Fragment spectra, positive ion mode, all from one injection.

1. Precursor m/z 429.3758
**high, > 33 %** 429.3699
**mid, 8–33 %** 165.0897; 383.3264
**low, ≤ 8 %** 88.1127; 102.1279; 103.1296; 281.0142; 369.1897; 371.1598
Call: Small ions: 102.1279 C6H16N+, 88.1127 C5H14N+. Observed at 730 s.

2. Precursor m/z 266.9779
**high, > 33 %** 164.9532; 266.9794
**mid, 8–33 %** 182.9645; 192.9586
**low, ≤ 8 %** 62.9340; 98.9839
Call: Likely inorganic or metal-containing ion. Observed at 907 s.

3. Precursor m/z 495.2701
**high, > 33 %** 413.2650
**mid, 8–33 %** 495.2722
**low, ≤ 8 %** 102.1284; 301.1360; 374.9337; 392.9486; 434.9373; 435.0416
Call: Tentative formulas, best first: C25H39N2O8+, score 0.14. Observed at 794 s.

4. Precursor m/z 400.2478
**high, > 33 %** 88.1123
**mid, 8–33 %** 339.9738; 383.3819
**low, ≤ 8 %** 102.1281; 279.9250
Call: Tentative formulas, best first: C24H34NO4+, score 0.55. The first would be C24H33NO4 as [M+H]+. Small ions: 88.1123 C5H14N+. Observed at 867 s.

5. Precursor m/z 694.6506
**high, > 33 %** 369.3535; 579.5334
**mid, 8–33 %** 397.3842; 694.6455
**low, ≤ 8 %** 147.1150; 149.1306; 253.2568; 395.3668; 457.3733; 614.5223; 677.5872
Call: Ion formula probably C47H84NO2+. A better scan would help confirm this. Observed at 666 s.

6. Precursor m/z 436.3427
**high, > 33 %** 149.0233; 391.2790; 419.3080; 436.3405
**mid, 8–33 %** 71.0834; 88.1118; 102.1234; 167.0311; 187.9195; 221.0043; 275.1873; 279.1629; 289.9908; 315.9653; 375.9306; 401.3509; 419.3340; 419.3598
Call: Ion formula probably C26H46NO4+. Some main peaks are unassigned, so the spectrum may be mixed. Observed at 672 s.

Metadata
Sample: run type: pooled QC
Study: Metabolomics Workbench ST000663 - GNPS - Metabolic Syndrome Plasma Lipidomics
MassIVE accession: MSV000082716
